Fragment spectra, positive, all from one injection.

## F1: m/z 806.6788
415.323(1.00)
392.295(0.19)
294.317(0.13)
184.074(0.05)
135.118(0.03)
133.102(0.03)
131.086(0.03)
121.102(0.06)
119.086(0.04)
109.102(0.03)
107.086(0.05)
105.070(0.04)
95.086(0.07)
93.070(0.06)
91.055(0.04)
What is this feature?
Small ions: 121.102 C9H13+, 95.086 C7H11+, 93.070 C7H9+. No confident formula. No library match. tR 1381 s.

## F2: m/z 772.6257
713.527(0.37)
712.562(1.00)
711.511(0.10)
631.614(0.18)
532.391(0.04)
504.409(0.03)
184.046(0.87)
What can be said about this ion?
Tentative composition C44H87NO7P+. This scan alone may not settle the call. tR 1385 s.

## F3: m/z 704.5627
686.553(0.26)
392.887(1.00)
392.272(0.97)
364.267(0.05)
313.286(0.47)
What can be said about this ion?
Tentative composition C39H79NO7P+. tR 1385 s.

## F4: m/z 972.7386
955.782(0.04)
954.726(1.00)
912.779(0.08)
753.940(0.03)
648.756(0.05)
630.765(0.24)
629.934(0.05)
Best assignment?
Tentative composition C54H102NO13+. tR 1393 s.

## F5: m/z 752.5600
752.560(0.14) "C41H80NNaO7P+ (precursor)"
709.519(0.98) "C39H75NaO7P+"
629.551(0.06) "C39H74NaO4+"
611.541(0.27) "C39H72NaO3+"
589.559(0.34) "C39H73O3+"
469.272(0.04) "C23H43NaO6P+"
445.272(0.08) "C21H43NaO6P+"
441.240(0.28) "C21H39NaO6P+"
414.276(0.07) "C20H42NNaO4P+"
307.301(0.35) "C21H39O+"
289.291(0.05) "C21H37+"
279.270(0.06) "C19H35O+"
265.254(0.06) "C18H33O+"
250.255(0.07) "C17H32N+"
247.244(0.04)
176.993(0.04) "C3H7NaO5P+"
164.009(1.00) "C2H8NNaO4P+"
149.133(0.05) "C11H17+"
145.999(0.14) "C2H6NNaO3P+"
135.118(0.09) "C10H15+"
123.118(0.04) "C9H15+"
121.102(0.09) "C9H13+"
120.967(0.61)
111.118(0.05) "C8H15+"
109.102(0.08) "C8H13+"
107.086(0.04)
97.102(0.08) "C7H13+"
97.065(0.08) "C6H9O+"
95.086(0.10) "C7H11+"
93.070(0.04)
What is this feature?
C41H80NNaO7P+; most likely C41H80NO7P as [M+Na]+. No structure assigned. This scan alone may not settle the call. tR 1394 s.

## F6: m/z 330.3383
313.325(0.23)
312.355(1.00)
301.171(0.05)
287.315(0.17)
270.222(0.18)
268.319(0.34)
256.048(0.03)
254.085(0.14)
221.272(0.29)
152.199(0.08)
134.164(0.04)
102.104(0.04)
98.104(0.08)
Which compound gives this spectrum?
The ion is C20H44NO2+. Much of the strong signal is not assigned to this ion. tR 1395 s.

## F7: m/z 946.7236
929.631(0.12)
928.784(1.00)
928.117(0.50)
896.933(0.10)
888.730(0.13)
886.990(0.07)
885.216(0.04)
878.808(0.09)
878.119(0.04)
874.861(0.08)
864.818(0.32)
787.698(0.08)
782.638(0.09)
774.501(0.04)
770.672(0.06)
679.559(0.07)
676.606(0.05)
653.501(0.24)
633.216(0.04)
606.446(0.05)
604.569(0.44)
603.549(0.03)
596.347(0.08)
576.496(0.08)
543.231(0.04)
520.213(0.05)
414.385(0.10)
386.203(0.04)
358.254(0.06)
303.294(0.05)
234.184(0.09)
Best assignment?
Tentative composition C52H100NO13+. This scan alone may not settle the call. tR 1397 s.

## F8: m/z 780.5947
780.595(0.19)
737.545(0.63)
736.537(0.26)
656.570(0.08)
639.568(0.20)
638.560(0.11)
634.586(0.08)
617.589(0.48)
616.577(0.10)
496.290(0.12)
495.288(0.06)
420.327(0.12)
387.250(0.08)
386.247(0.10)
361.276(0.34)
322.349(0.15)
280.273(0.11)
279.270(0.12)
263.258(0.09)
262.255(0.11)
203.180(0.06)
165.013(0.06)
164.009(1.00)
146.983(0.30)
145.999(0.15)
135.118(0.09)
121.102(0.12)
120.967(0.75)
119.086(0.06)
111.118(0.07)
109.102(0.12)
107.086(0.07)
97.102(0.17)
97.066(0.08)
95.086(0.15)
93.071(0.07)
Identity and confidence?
Tentative composition C45H83NO7P+. tR 1399 s.

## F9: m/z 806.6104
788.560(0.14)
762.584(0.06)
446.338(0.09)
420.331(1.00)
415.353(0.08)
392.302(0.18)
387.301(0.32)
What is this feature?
The ion is C47H85NO7P+. tR 1399 s.

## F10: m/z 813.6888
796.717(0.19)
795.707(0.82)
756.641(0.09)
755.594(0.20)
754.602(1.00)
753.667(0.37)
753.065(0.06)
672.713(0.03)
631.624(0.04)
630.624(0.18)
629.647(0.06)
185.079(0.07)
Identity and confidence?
Tentative composition C47H94N2O6P+. This scan alone may not settle the call. tR 1401 s.

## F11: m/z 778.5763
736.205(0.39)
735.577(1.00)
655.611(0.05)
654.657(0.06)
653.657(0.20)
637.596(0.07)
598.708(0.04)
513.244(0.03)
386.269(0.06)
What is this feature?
Tentative composition C43H82NNaO7P+. This scan alone may not settle the call. Much of the strong signal is not assigned to this ion. tR 1401 s.

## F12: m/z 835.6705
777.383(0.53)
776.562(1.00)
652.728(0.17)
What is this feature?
The ion is C47H93N2NaO6P+. This scan alone may not settle the call. Much of the strong signal is not assigned to this ion. tR 1403 s.

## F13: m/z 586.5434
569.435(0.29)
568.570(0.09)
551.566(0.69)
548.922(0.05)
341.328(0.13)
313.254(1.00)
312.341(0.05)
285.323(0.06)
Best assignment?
Tentative composition C35H72NO5+. This scan alone may not settle the call. tR 1404 s.

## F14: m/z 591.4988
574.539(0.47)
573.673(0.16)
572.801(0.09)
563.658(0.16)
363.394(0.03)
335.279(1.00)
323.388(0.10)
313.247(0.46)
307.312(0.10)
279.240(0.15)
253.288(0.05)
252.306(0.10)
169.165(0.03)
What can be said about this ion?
Tentative composition C35H68NaO5+. Another ion of the same compound would help confirm this. tR 1405 s.

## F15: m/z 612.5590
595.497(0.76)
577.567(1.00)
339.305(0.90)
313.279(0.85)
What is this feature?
The ion is C37H74NO5+. This scan alone may not settle the call. Much of the strong signal is not assigned to this ion. tR 1406 s.

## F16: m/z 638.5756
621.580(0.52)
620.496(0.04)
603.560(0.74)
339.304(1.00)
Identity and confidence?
The ion is C39H76NO5+. This scan alone may not settle the call. tR 1412 s.

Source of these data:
Source: Homo sapiens
Acquired on: LTQ Orbitrap Velos
Study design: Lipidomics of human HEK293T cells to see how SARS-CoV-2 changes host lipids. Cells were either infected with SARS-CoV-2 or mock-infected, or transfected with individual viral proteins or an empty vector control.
Strain: HEK293T
Time: 48 h
Material: cells
Study: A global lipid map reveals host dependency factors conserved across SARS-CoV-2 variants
